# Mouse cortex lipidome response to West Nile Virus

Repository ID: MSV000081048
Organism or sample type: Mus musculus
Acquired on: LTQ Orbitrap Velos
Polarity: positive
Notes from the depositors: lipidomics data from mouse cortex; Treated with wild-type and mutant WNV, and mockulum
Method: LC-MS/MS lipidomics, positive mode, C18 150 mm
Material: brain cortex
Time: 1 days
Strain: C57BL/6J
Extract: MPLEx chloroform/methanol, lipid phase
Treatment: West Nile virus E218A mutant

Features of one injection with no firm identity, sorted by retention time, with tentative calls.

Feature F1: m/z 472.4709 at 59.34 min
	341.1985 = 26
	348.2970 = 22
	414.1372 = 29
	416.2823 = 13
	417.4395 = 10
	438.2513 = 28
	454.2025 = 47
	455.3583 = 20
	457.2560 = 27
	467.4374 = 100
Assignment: Tentative composition C29H62NO3+. This scan alone may not settle the call.

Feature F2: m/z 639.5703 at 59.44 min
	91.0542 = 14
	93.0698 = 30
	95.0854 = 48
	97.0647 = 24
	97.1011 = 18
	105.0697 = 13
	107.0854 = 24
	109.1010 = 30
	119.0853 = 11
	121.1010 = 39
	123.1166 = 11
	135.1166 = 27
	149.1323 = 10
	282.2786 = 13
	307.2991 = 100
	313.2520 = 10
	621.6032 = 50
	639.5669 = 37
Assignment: Tentative composition C43H75O3+.
Peaks: m/z 639.5669 C43H75O3+ precursor; m/z 313.2520 C22H33O+; m/z 307.2991 C21H39O+; m/z 149.1323 C11H17+; m/z 135.1166 C10H15+; m/z 123.1166 C9H15+; m/z 121.1010 C9H13+; m/z 119.0853 C9H11+; m/z 109.1010 C8H13+; m/z 107.0854 C8H11+; m/z 105.0697 C8H9+; m/z 97.1011 C7H13+; m/z 97.0647 C6H9O+; m/z 95.0854 C7H11+; m/z 93.0698 C7H9+; m/z 91.0542 C7H7+

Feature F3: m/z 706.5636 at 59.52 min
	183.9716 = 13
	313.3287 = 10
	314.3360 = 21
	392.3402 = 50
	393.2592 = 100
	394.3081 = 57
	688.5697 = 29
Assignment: Tentative composition C39H79NO7P+. What was isolated is the M+2 isotope of that ion.

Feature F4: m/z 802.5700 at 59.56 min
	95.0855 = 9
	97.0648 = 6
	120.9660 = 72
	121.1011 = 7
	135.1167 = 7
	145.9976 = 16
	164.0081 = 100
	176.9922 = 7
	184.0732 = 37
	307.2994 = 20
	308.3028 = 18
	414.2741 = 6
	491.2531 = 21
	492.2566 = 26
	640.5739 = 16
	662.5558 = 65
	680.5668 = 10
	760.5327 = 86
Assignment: Tentative composition C45H82NNaO7P+. This scan alone may not settle the call.

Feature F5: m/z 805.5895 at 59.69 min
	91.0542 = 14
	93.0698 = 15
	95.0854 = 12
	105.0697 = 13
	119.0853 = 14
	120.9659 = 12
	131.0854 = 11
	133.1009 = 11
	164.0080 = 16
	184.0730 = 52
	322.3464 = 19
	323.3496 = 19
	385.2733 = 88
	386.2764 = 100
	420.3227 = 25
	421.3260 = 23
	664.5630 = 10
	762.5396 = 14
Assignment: Tentative composition C47H83NO7P+. What was isolated is the M+1 isotope of that ion.

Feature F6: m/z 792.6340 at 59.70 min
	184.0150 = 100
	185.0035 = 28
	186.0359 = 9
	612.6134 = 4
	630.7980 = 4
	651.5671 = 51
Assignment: Tentative composition C44H89NO8P+. What was isolated is the M+2 isotope of that ion.

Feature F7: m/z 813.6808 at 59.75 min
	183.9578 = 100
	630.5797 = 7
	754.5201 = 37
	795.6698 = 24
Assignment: Tentative composition C47H94N2O6P+. This scan alone may not settle the call. Much of the strong signal is not assigned to this ion.

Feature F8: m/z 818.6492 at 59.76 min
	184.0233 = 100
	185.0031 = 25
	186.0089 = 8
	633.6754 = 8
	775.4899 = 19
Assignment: Tentatively the lipid HexCer 41:2;O2 (C47H89NO8, [M+Na]+). Another ion of the same compound would help confirm this.
Peaks: m/z 184.0233 C7H6NO5+

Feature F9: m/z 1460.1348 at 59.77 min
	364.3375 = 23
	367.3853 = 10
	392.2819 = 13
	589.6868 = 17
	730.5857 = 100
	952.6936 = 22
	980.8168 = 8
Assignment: Tentative composition C82H161N2O14P2+. Another ion of the same compound would help confirm this. Much of the strong signal is not assigned to this ion.

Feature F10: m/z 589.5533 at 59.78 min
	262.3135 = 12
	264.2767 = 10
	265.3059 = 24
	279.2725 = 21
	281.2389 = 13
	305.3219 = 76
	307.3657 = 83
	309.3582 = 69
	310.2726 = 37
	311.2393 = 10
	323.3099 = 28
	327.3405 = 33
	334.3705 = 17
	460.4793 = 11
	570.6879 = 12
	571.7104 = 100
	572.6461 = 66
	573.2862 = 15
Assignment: Tentative composition C39H73O3+. This scan alone may not settle the call.

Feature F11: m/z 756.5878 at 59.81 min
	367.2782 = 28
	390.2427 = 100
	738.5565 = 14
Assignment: Tentative composition C43H83NO7P+. This scan alone may not settle the call.

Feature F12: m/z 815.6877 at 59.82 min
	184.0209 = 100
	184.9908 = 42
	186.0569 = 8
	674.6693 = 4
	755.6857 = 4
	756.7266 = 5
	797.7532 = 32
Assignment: Tentative composition C47H94N2O6P+. What was isolated is the M+2 isotope of that ion.

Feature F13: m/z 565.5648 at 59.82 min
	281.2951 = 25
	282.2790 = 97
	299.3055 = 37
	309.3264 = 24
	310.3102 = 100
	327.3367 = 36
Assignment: Likely N-[2-(hexadecanoylamino)ethyl]octadecanamide, CCCCCCCCCCCCCCCCCC(=O)NCCNC(=O)CCCCCCCCCCCCCCC or a close isomer (C36H72N2O2, [M+H]+). Likely class: Fatty Acyls.
Chance of each structure for C36H72N2O2 [M+H]+: N-[2-(hexadecanoylamino)ethyl]octadecanamide, CCCCCCCCCCCCCCCCCC(=O)NCCNC(=O)CCCCCCCCCCCCCCC 0.73; not listed 0.27
Peaks: m/z 327.3367 C20H43N2O+; m/z 310.3102 C20H40NO+; m/z 309.3264 C20H41N2+; m/z 299.3055 C18H39N2O+; m/z 282.2790 C18H36NO+; m/z 281.2951 C18H37N2+

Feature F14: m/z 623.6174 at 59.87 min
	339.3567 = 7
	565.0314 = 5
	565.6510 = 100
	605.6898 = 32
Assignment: Reads as inorganic or metal-containing ion. This scan alone may not settle the call.

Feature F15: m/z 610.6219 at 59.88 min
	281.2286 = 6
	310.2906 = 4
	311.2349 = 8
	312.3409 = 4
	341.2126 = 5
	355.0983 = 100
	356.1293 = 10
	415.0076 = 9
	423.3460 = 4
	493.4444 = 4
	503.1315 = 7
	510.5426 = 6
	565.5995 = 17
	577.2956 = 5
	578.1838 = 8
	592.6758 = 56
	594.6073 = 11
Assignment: Reads as siloxane background ion. This scan alone may not settle the call.
